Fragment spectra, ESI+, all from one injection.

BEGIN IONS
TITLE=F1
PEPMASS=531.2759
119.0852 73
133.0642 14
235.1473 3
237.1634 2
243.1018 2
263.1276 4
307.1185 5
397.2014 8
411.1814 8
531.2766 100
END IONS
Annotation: Ion formula probably C33H39O6+. Another ion of the same compound would help confirm this. (p = 0.72). It comes off at 183 s.

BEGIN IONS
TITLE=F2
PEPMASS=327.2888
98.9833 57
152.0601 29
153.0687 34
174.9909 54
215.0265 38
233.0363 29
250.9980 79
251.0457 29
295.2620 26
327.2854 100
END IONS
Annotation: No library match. No confident formula. Neutral losses: CH4O to 295.2620. It comes off at 180 s.

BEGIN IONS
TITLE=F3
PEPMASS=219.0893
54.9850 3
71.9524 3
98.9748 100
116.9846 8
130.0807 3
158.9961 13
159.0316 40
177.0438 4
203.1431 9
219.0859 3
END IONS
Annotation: Likely metal adduct ion. (p = 0.71). It comes off at 183 s.

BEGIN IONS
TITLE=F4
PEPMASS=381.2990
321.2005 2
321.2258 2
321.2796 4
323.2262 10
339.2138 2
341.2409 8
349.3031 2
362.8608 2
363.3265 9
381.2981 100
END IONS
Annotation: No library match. No confident formula. It comes off at 189 s.

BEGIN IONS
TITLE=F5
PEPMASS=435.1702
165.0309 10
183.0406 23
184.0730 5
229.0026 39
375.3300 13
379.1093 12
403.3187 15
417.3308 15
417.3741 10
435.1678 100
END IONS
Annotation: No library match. No confident formula. It comes off at 186 s.

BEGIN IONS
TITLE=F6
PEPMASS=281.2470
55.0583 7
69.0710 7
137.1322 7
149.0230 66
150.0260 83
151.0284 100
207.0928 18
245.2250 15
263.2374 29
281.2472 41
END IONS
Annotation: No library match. No confident formula. Neutral losses: 2 H2O to 245.2250. Low-mass fragments fit 137.1322 C10H17+. It comes off at 175 s.

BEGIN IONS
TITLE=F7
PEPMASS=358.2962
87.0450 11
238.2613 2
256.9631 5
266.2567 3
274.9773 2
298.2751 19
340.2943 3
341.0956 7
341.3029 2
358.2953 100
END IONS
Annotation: Ion formula probably C20H40NO4+. This spectrum alone may not be enough to confirm it. It comes off at 176 s.

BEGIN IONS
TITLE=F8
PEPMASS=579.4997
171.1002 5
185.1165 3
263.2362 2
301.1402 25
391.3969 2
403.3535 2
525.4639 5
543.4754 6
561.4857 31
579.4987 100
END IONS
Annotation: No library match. No confident formula. Neutral losses: H2O to 561.4857, 2 H2O to 543.4754, 3 H2O to 525.4639. It comes off at 187 s.

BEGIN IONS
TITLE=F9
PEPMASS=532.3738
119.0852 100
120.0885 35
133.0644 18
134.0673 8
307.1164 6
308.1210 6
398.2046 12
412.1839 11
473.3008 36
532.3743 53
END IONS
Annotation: C26H56NNaO6P+; most likely C26H56NO6P as [M+Na]+. No structure assigned. Another ion of the same compound would help confirm this. (p = 0.71). It comes off at 178 s.

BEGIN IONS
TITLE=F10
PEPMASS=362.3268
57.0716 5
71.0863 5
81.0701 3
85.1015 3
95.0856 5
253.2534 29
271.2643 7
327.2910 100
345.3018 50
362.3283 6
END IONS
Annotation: Fragment formulas: 327.2910 C20H39O3+, 271.2643 C17H35O2+, 253.2534 C17H33O+, 95.0856 C7H11+. Probably MG 17:0, C20H40O4, as [M+NH4]+. (p = 0.83). It comes off at 191 s.

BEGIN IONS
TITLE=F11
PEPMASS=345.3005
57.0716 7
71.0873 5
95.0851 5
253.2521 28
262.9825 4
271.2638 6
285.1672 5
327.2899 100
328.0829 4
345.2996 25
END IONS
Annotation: Main product ions: 327.2899 C20H39O3+, 271.2638 C17H35O2+, 253.2521 C17H33O+. A weak lead: MG 17:0, C20H40O4, [M+H]+. (p = 0.62). It comes off at 199 s.

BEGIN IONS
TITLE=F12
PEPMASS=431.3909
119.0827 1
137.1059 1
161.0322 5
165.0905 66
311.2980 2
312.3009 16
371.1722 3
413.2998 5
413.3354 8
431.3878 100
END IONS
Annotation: [M+H]+ of C29H50O2; a weak lead is alpha-Tocopherol, Cc1c(C)c2c(c(C)c1O)CCC(C)(CCCC(C)CCCC(C)CCCC(C)C)O2 or something close to it. A better scan would help confirm this. (p = 0.67). It comes off at 194 s.
Structure candidates for C29H50O2 [M+H]+, most likely first: alpha-Tocopherol, Cc1c(C)c2c(c(C)c1O)CCC(C)(CCCC(C)CCCC(C)CCCC(C)C)O2: 40%; none of these: 60%

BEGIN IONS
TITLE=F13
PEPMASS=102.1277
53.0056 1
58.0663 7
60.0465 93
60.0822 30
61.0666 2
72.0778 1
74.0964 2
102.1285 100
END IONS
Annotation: Ion formula probably C6H16N+. It comes off at 177 s.

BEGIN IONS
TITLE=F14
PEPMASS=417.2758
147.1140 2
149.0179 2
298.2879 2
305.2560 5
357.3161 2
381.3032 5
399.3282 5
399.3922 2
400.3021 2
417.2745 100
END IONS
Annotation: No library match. No confident formula. It comes off at 189 s.

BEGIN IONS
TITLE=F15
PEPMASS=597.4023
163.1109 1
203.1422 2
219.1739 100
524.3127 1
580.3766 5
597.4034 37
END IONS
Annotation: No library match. Ranked ion formulas (unconfirmed): C34H53N4O5+ (score 0.38, explains 100%). It comes off at 192 s.

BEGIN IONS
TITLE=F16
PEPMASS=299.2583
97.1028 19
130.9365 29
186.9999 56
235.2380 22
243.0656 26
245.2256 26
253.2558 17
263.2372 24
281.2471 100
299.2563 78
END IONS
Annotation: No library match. No confident formula. Neutral losses: H2O to 281.2471, 2 H2O to 263.2372, 3 H2O to 245.2256. It comes off at 190 s.

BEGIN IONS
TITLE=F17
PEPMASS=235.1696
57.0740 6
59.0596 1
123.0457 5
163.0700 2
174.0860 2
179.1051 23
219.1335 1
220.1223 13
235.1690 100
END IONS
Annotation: Composition C15H23O2+; not identified further. Possibly formed in the source. It comes off at 185 s.

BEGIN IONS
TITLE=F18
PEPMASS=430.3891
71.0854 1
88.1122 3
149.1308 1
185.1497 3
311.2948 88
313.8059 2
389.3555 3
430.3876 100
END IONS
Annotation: Ion formula probably C25H52NO4+. (p = 0.50). It comes off at 180 s.

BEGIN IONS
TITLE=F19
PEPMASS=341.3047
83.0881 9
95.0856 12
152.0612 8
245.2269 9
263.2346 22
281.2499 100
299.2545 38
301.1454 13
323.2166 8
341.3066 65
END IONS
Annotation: Ion formula probably C21H41O3+. This spectrum alone may not be enough to confirm it. It comes off at 176 s.

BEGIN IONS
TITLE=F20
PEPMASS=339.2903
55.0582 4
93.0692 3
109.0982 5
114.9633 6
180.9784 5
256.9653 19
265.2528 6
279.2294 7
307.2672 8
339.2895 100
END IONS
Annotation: Fragment formulas: 279.2294 C18H31O2+, 265.2528 C18H33O+. Ion formula probably C21H39O3+. It comes off at 178 s.

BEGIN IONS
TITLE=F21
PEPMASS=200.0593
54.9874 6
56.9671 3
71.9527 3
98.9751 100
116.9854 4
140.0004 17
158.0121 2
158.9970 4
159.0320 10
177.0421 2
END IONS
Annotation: Reads as calcium adduct ion (CaC7H14NO3+). (p = 0.58). It comes off at 203 s.

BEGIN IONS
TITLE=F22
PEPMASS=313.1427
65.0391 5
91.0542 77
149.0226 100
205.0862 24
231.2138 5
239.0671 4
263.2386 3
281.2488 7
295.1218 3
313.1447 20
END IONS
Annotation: Main product ions: 149.0226 C8H5O3+, 91.0542 C7H7+. Likely Benzyl butyl phthalate, CCCCOC(=O)c1ccccc1C(=O)OCc1ccccc1 or a close isomer (C19H20O4, [M+H]+). Likely class: Benzene and substituted derivatives. (p = 0.80). It comes off at 180 s.
Structure candidates for C19H20O4 [M+H]+, most likely first: Benzyl butyl phthalate, CCCCOC(=O)c1ccccc1C(=O)OCc1ccccc1: 48%; none of these: 52%

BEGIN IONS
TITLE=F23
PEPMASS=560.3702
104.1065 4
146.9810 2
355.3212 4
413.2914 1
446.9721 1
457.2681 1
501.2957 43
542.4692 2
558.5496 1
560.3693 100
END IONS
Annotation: Fragment formulas: 501.2957 C24H47NaO7P+, 355.3212 C22H43O3+, 146.9810 C2H5NaO4P+, 104.1065 C5H14NO+. C27H56NNaO7P+; most likely C27H56NO7P as [M+Na]+. No structure assigned. Likely class: Glycerophospholipids. (p = 0.95). It comes off at 179 s.

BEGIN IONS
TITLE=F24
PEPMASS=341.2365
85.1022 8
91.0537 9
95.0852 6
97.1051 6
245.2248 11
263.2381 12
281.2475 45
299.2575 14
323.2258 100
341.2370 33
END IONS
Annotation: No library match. Ranked ion formulas (unconfirmed): C18H34N2O2P+ (score 0.13, explains 58%). Neutral losses: H2O to 323.2258. Low-mass fragments fit 95.0852 C7H11+, 91.0537 C7H7+. It comes off at 191 s.

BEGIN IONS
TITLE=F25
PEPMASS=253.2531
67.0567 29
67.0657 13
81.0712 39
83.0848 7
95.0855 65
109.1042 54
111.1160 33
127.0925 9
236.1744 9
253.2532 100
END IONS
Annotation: Main product ions: 111.1160 C8H15+, 95.0855 C7H11+, 83.0848 C6H11+. C17H33O+; most likely C17H32O as [M+H]+. No structure assigned. It comes off at 193 s.

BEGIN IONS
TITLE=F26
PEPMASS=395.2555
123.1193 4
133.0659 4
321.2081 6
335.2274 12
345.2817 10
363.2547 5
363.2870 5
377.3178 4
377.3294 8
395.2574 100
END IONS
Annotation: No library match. No confident formula. It comes off at 176 s.

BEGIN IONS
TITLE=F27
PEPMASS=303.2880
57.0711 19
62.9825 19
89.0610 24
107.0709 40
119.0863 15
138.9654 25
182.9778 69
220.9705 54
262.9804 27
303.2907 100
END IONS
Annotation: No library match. No confident formula. Low-mass fragments fit 107.0709 C4H11O3+. It comes off at 172 s.

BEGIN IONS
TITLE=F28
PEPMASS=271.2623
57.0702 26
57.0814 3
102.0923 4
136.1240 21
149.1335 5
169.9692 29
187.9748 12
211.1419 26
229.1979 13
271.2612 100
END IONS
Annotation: Composition C17H35O2+; not identified further. A better scan would help confirm this. It comes off at 193 s.

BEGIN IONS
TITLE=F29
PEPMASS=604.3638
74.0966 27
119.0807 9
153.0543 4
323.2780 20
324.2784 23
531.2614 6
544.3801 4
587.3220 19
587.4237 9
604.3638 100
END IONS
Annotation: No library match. No confident formula. Low-mass fragments fit 119.0807 C4H11N2O2+, 74.0966 C4H12N+. It comes off at 184 s.

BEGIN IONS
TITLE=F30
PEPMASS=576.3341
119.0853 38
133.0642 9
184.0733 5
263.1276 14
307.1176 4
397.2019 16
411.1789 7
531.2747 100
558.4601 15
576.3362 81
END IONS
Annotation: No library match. Ranked ion formulas (unconfirmed): C35H46NO6+ (score 0.35, explains 68%). Neutral losses: C2H7N to 531.2747. Low-mass fragments fit 119.0853 C9H11+. It comes off at 173 s.

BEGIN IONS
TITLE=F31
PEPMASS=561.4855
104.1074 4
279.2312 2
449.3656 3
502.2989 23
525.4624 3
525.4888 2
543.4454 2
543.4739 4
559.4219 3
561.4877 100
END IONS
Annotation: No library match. No confident formula. Neutral losses: H2O to 543.4739, 2 H2O to 525.4624. Low-mass fragments fit 104.1074 C5H14NO+. Possible markers: 104.1074 (choline). It comes off at 176 s.

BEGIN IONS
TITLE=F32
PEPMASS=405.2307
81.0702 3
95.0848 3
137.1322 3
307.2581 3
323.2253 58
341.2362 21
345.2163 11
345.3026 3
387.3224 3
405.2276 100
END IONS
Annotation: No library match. No confident formula. Low-mass fragments fit 137.1322 C10H17+, 95.0848 C7H11+. It comes off at 189 s.

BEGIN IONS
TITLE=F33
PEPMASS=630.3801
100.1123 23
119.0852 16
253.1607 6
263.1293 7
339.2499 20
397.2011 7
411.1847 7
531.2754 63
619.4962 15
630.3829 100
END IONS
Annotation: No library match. No confident formula. Low-mass fragments fit 119.0852 C9H11+, 100.1123 C6H14N+. It comes off at 177 s.

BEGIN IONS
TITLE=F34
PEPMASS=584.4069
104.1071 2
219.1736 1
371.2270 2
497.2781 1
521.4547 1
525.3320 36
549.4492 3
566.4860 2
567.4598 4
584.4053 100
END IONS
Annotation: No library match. Ranked ion formulas (unconfirmed): C30H60NNaO6P+ (score 0.13, explains 58%). Neutral losses: C3H9N to 525.3320. Low-mass fragments fit 104.1071 C5H14NO+. It comes off at 197 s.

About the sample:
Run type: pooled QC
Data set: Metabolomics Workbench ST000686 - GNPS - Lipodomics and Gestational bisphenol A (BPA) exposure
